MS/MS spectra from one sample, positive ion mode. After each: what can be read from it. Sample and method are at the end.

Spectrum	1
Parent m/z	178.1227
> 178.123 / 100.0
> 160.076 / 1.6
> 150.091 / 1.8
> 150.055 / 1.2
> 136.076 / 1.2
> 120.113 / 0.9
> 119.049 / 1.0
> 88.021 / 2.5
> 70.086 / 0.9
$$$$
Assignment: Tentative composition C11H16NO+. Retention time: 1.7 min.

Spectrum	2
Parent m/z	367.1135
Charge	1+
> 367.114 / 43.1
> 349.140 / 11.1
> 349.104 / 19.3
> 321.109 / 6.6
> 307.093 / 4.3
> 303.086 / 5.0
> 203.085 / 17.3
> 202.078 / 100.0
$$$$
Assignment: Formula candidates: C17H23N2O3S2+ 0.13. Retention time: 1.7 min.

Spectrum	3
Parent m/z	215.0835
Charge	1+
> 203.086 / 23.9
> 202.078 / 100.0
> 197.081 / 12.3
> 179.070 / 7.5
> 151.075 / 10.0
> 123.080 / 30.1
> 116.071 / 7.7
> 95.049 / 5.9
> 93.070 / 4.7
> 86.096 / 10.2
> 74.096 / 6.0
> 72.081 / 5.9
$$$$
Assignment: Low-mass fragments fit 151.075 C9H11O2+, 116.071 C5H10NO2+, 95.049 C6H7O+, 86.096 C5H12N+, 74.096 C4H12N+, 72.081 C4H10N+. Retention time: 1.7 min.

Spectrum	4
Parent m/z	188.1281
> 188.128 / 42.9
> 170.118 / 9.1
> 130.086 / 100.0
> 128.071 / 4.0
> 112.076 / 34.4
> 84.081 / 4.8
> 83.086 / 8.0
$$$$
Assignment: Tentatively CC(=O)CC(C)NCCCC(=O)O (C9H17NO3, [M+H]+). Likely class: Carboxylic acids and derivatives. Confidence 0.56. Retention time: 1.7 min.
Annotated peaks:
83.086: C6H11+
84.081: C5H10N+
112.076: C6H10NO+ (loss of C3H8O2)
128.071: C6H10NO2+ (loss of C3H8O)
130.086: C6H12NO2+ (loss of C3H6O)
170.118: C9H16NO2+ (loss of H2O)
188.128: precursor
Ranked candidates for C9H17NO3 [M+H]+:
CC(=O)CC(C)NCCCC(=O)O 0.56
CC(=O)CC(C)NC(C)(C)C(=O)O 0.13
other 0.31

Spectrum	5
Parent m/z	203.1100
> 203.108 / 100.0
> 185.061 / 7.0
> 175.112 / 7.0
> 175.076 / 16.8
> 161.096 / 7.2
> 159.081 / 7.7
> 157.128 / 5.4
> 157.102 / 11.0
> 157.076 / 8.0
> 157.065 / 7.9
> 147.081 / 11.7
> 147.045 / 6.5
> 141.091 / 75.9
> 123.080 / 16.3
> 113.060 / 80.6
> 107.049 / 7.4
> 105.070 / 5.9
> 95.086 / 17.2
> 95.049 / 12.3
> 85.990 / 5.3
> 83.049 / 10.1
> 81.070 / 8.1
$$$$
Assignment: Likely formula C10H19O2S ([M]+, ion C10H19O2S+). Confidence 0.80. Retention time: 1.8 min.
Annotated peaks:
81.070: C6H9+
83.049: C5H7O+
95.049: C6H7O+
95.086: C7H11+
105.070: C8H9+ (loss of C2H10O2S)
107.049: C7H7O+ (loss of C3H12OS)
113.060: C6H9O2+ (loss of C4H10S)
141.091: C8H13O2+ (loss of C2H6S)
203.108: precursor

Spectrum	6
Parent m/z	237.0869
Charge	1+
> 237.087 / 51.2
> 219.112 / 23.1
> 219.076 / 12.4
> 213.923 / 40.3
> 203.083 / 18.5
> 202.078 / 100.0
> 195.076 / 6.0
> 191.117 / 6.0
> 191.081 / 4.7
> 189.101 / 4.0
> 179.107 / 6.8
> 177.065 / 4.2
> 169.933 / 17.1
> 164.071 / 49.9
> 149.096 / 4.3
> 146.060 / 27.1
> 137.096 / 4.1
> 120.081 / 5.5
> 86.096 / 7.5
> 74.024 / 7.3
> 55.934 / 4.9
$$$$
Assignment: Tentative composition C11H13N2O4+. The call may need more than this one scan. Retention time: 1.8 min.

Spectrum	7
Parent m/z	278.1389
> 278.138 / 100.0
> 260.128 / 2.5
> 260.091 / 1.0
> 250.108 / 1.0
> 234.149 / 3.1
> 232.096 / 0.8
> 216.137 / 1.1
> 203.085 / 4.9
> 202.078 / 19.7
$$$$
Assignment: Tentative composition C15H20NO4+. Another ion of the same compound would help confirm this. Retention time: 1.8 min.

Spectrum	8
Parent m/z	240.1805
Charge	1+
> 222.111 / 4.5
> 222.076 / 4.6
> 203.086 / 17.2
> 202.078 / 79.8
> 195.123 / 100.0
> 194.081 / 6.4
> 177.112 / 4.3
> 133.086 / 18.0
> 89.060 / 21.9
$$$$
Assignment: Tentative composition C10H26NO5+. The call may need more than this one scan. Confidence 0.69. Retention time: 1.8 min.
Annotated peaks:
89.060: C4H9O2+
177.112: C8H17O4+ (loss of C2H9NO)
195.123: C8H19O5+ (loss of C2H7N)
Ranked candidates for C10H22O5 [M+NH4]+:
3,6,9,12-Tetraoxatetradecan-1-ol, CCOCCOCCOCCOCCO 0.31
other 0.69

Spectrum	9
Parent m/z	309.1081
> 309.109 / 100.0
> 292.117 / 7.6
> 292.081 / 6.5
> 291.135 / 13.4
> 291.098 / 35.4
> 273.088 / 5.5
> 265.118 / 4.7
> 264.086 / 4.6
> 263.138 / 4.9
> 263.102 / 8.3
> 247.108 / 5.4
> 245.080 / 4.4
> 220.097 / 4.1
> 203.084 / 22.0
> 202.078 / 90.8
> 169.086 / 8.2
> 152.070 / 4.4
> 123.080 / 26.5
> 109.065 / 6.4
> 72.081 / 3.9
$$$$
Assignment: Tentative composition C14H17N2O6+. The call may need more than this one scan. Retention time: 1.9 min.

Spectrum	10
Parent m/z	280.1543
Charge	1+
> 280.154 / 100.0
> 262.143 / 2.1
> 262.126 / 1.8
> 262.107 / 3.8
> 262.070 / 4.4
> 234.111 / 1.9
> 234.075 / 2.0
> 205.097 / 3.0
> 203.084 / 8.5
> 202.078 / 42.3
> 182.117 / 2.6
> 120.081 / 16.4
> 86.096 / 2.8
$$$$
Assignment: Tentative composition C15H22NO4+. The call may need more than this one scan. Retention time: 1.9 min.

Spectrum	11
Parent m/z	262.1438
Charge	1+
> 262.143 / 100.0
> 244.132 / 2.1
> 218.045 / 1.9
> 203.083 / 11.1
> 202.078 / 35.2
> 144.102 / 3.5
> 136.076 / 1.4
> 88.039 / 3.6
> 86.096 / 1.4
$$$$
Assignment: Low-mass fragments fit 144.102 C7H14NO2+, 88.039 C3H6NO2+. Retention time: 1.9 min.

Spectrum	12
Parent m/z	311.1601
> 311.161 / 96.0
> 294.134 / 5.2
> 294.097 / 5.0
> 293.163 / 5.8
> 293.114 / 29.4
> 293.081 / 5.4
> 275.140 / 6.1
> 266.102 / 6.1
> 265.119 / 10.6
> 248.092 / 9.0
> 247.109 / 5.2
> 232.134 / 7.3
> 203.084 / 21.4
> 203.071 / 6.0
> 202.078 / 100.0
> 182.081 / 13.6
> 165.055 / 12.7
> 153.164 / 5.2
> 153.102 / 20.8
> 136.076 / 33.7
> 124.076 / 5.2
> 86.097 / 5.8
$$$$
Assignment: Tentative composition C15H23N2O5+. The call may need more than this one scan. Retention time: 1.9 min.

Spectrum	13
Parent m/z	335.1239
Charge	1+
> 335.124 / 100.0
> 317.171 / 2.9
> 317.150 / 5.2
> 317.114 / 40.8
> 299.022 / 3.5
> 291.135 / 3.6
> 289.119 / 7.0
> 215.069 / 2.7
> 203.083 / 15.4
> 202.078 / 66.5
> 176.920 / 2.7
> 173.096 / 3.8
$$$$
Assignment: Formula candidates: C16H19N2O6+ 0.91. The first would be C16H18N2O6 as [M+H]+. If C16H19N2O6+: main product ions: 317.114 C16H17N2O5+, 291.135 C15H19N2O4+, 289.119 C15H17N2O4+, 215.069 C13H11O3+, 173.096 C12H13O+. Mass differences fit H2O to 317.114, CH2O2 to 289.119. Retention time: 1.9 min.

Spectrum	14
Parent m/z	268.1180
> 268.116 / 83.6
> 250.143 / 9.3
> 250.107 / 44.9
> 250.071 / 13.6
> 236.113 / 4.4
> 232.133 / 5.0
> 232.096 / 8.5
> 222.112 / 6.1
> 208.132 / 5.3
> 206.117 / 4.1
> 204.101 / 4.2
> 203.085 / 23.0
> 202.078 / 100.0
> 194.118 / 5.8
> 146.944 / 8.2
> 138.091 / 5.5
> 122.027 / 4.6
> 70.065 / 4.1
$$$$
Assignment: Mass differences fit H2O to 250.107. Low-mass fragments fit 138.091 C8H12NO+. Retention time: 1.9 min.

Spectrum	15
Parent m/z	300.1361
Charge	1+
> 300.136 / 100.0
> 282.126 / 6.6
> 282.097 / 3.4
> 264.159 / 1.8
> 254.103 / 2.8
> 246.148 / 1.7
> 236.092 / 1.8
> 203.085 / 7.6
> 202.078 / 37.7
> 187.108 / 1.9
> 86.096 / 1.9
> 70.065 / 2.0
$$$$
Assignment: Formula candidates: C14H23NO4P+ 0.92. The first would be C14H22NO4P as [M+H]+. If C14H23NO4P+: fragment formulas: 282.126 C14H21NO3P+, 86.096 C5H12N+, 70.065 C4H8N+. Mass differences fit H2O to 282.126. Retention time: 2.0 min.

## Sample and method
Listed for the study as a whole: Synechococcus, environmental samples
MS platform: Orbitrap Exploris 480
Run details: material: DOM extract with high algal extract (45 ug); method: Pos mode, MS2, Orbitrap Exploris 480, C18
Data set: DOM Interlab Ring Trial LCMS - Lab 26
